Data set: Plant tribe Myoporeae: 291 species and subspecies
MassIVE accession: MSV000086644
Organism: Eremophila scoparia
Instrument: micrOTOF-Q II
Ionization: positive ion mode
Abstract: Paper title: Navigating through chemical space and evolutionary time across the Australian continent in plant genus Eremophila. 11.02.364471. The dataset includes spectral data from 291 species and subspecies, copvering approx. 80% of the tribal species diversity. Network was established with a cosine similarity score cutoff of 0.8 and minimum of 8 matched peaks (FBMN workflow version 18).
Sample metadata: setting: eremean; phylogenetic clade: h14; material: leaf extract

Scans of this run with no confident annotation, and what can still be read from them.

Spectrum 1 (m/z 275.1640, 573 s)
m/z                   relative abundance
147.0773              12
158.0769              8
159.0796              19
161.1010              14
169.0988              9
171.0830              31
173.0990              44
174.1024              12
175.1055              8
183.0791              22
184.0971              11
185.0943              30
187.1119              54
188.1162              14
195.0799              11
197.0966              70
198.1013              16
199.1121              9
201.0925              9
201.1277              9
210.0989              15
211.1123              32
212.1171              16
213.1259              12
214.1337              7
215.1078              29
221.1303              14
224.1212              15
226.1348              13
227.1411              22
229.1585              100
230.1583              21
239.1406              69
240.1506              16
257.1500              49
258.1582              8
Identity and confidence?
Ion C17H23O3+, likely [M+H]+ of C17H22O3; structure open. Estimated probability 0.73.
Assigned peaks: 239.1406: C17H19O+ | 229.1585: C16H21O+ | 227.1411: C16H19O+ | 221.1303: C17H17+ | 215.1078: C14H15O2+ | 213.1259: C15H17O+ | 211.1123: C15H15O+ | 201.1277: C14H17O+ | 201.0925: C13H13O2+ | 199.1121: C14H15O+ | 197.0966: C14H13O+ | 195.0799: C14H11O+ | 187.1119: C13H15O+ | 185.0943: C13H13O+ | 159.0796: C11H11O+

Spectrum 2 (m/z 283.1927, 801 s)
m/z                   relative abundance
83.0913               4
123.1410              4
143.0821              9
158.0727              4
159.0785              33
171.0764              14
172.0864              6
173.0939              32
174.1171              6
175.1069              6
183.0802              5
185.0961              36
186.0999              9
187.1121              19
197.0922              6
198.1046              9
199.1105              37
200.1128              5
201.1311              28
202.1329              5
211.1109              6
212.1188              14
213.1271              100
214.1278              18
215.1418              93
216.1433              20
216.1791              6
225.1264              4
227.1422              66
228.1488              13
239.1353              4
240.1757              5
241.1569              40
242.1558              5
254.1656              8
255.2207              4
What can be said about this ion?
Reads as calcium adduct ion (CaC13H29N3O+). Estimated probability 0.57.

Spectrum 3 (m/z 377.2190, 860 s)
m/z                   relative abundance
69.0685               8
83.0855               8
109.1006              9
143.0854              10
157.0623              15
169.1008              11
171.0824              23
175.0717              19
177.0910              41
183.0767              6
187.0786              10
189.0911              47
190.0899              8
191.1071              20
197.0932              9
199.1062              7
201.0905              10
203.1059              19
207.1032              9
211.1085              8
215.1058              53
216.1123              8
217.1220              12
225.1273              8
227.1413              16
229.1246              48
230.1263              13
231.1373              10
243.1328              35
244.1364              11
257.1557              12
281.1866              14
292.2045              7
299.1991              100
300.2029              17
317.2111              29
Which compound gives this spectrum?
Reads as calcium adduct ion (CaC18H33N4O2+). Estimated probability 0.50.

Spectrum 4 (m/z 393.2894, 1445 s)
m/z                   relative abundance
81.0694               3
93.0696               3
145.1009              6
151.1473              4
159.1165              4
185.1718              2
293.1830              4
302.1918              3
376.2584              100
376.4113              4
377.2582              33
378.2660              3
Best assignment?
Tentative composition C21H37N4O3+. Estimated probability 0.60.
Structure candidates for C21H33N3O3 [M+NH4]+, most likely first: CC(C)(C)C(=O)Nc1cc(NC(=O)C(C)(C)C)cc(NC(=O)C(C)(C)C)c1: 36% | other: 64%
Assigned peaks: 377.2582: C20H33N4O3+ | 376.2584: C21H34N3O3+ | 145.1009: C11H13+
